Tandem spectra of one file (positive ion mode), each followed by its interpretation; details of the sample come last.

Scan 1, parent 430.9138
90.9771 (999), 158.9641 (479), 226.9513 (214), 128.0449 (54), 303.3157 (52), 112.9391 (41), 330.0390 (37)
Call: Reads as salt cluster ion (C6H6O12Na7+). Estimated probability 0.84. Observed at 604 s.

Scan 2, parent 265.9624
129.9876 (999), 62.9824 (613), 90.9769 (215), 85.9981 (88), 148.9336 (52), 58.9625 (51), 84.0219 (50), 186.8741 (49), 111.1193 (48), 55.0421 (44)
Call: Likely inorganic or metal-containing ion. Estimated probability 0.80. Observed at 607 s.

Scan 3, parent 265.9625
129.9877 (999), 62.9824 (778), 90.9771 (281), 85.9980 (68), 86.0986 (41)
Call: Likely inorganic or metal-containing ion. Estimated probability 0.80. Observed at 612 s.

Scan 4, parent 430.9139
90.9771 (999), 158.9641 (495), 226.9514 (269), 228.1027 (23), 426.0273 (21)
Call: Reads as salt cluster ion (C6H6O12Na7+). Estimated probability 0.84. Observed at 615 s.

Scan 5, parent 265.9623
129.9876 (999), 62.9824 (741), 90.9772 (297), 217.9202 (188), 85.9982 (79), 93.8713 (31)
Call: Likely inorganic or metal-containing ion. Estimated probability 0.80. Observed at 618 s.

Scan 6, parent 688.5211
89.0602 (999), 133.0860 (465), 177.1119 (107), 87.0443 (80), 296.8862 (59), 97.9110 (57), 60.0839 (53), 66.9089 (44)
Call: Ion C34H74NO12+, likely [M+NH4]+ of C34H70O12; structure open. Likely class: Organooxygen compounds. Estimated probability 0.86. Observed at 618 s.
Chance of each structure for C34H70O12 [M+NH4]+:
CCCCCCCCCCCCOCCOCCOCCOCCOCCOCCOCCOCCOCCOCCOCCO 36%
CCCCCCCCCCC(C)OCCOCCOCCOCCOCCOCCOCCOCCOCCOCCOCCO (in silico) 4%
not listed 60%
Peak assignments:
m/z 177.1119 C8H17O4+
m/z 133.0860 C6H13O3+
m/z 89.0602 C4H9O2+
m/z 87.0443 C4H7O2+

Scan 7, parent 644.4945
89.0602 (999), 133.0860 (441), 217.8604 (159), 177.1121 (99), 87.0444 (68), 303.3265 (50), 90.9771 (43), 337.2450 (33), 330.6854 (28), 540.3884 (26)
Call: Ion C32H70NO11+, likely [M+NH4]+ of C32H66O11; structure open. Likely class: Organooxygen compounds. Estimated probability 0.86. Observed at 619 s.
Chance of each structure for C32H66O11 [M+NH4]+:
CCCCCCCCCCCCOCCOCCOCCOCCOCCOCCOCCOCCOCCOCCO 37%
CC(C)CC(C)CC(CC(C)C)OCCOCCOCCOCCOCCOCCOCCOCCOCCOCCO 6%
CCCCCCCCCCC(C)OCCOCCOCCOCCOCCOCCOCCOCCOCCOCCO (in silico) 4%
not listed 53%
Peak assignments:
m/z 177.1121 C8H17O4+
m/z 133.0860 C6H13O3+
m/z 89.0602 C4H9O2+
m/z 87.0444 C4H7O2+

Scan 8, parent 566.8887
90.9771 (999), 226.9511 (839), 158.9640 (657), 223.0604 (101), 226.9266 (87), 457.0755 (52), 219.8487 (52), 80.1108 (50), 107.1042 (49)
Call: Likely inorganic or metal-containing ion. Estimated probability 0.80. Observed at 619 s.

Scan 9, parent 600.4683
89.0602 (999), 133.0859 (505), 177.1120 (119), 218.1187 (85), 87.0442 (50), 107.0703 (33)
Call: Likely Polidocanol, CCCCCCCCCCCCOCCOCCOCCOCCOCCOCCOCCOCCOCCO or a close isomer (C30H62O10, [M+NH4]+). Likely class: Organooxygen compounds. Estimated probability 0.88. Observed at 620 s.
Chance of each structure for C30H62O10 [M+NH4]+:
Polidocanol, CCCCCCCCCCCCOCCOCCOCCOCCOCCOCCOCCOCCOCCO 88%
not listed 12%
Peak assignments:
m/z 218.1187 C13H16NO2+
m/z 177.1120 C8H17O4+
m/z 133.0859 C6H13O3+
m/z 89.0602 C4H9O2+
m/z 87.0442 C4H7O2+

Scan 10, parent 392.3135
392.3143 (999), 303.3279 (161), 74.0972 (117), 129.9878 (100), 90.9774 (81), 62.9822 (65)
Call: Tentative composition C22H43NNaO3+. Another ion of the same compound would help confirm this. Observed at 621 s.

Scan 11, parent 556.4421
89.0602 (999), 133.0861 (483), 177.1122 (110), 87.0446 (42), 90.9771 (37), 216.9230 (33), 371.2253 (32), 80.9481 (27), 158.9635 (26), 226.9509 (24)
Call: Likely Octaethylene glycol monododecyl ether, CCCCCCCCCCCCOCCOCCOCCOCCOCCOCCOCCOCCO or a close isomer (C28H58O9, [M+NH4]+). Likely class: Organooxygen compounds. Estimated probability 0.73. Observed at 622 s.
Chance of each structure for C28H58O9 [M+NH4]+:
Octaethylene glycol monododecyl ether, CCCCCCCCCCCCOCCOCCOCCOCCOCCOCCOCCOCCO 73%
not listed 27%
Peak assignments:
m/z 177.1122 C8H17O4+
m/z 133.0861 C6H13O3+
m/z 89.0602 C4H9O2+
m/z 87.0446 C4H7O2+

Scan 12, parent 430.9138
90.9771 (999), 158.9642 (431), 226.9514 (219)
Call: Reads as salt cluster ion (C6H6O12Na7+). Estimated probability 0.84. Observed at 622 s.

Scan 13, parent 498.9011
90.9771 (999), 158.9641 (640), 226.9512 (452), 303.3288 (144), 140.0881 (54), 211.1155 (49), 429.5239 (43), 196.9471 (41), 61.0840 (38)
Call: Reads as salt cluster ion (C7H3O10F6Na6+). Estimated probability 0.96. Observed at 623 s.

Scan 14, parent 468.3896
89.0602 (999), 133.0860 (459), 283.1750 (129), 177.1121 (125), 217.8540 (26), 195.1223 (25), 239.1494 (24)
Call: Ion C24H54NO7+, likely [M+NH4]+ of C24H50O7; structure open. Likely class: Organooxygen compounds. Estimated probability 0.84. Observed at 623 s.
Chance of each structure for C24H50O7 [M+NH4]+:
Hexaethylene glycol monododecyl ether, CCCCCCCCCCCCOCCOCCOCCOCCOCCOCCO 38%
CCCCCCCCCCC(C)OCCOCCOCCOCCOCCOCCO (in silico) 5%
not listed 57%
Peak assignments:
m/z 283.1750 C12H27O7+

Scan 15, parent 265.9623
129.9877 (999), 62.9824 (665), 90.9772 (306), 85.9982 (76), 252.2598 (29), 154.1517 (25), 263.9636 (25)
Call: Likely inorganic or metal-containing ion. Estimated probability 0.80. Observed at 624 s.

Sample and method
Mass spectrometer: Q Exactive HF
Run type: blank
Study: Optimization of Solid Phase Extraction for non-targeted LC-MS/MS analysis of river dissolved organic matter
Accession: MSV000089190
